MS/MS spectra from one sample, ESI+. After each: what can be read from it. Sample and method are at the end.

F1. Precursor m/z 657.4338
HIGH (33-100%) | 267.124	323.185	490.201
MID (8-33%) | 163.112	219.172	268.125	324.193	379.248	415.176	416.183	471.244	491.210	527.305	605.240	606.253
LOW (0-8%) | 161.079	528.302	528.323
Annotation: [M+H]+ of C39H60O8; best candidate, uncertain: CC(C)(C)c1cc(CCC(=O)OCC(CO)(CO)COC(=O)CCc2cc(C(C)(C)C)c(O)c(C(C)(C)C)c2)cc(C(C)(C)C)c1O. Likely class: Benzene and substituted derivatives. (p = 0.60). tR 7.5 min.
Ranked candidates for C39H60O8 [M+H]+: CC(C)(C)c1cc(CCC(=O)OCC(CO)(CO)COC(=O)CCc2cc(C(C)(C)C)c(O)c(C(C)(C)C)c2)cc(C(C)(C)C)c1O, p=0.60 | CC(C)(C)c1cc(CCC(=O)OCC(C)(COC(=O)CCc2cc(C(C)(C)C)c(O)c(C(C)(C)C)c2)C(O)O)cc(C(C)(C)C)c1O, p=0.07 | not listed, p=0.33

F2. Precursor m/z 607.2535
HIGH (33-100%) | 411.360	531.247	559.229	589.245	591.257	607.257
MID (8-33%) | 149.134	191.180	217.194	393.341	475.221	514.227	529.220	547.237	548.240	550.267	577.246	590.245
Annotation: Precursor loses H2O to 589.245, CH2O to 577.246. Ion formula probably C35H35N4O6+. (p = 0.58). tR 7.6 min.
Ranked candidates for C35H34N4O6 [M+H]+: C=CC1=C(C)c2cc3[nH]c(cc4nc(cc5[nH]c(cc1n2)c(C)c5CCC(=O)O)C(C)=C4C=CC(=O)O)c(CCC(=O)O)c3C, p=0.20 | C=Cc1c(C)c2cc3nc(cc4[nH]c(cc5nc(cc1[nH]2)C(C)=C5CCC(=O)O)c(C)c4C=CC(=O)O)C(CCC(=O)O)=C3C, p=0.17 | not listed, p=0.63

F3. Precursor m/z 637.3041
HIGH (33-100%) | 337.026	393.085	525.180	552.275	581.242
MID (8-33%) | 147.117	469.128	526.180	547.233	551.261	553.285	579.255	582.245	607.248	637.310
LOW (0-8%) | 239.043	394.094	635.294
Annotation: Precursor loses C4H8 to 581.242. Fragments with one fitting formula: 147.117 C11H15+. Formula: undetermined. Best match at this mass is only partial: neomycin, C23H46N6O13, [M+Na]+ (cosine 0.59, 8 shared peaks). tR 7.6 min.

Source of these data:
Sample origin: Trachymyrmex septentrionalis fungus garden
Acquired on: maXis
Extract: dichloromethane-methanol 2:1
Material: fungus garden
Latitude and longitude as deposited: 39.87 N, 74.52 W
Method: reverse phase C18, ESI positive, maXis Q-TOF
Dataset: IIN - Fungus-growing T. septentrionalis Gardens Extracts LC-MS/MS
Keywords: Trachymyrmex septentrionalis, Fungus-growing ants
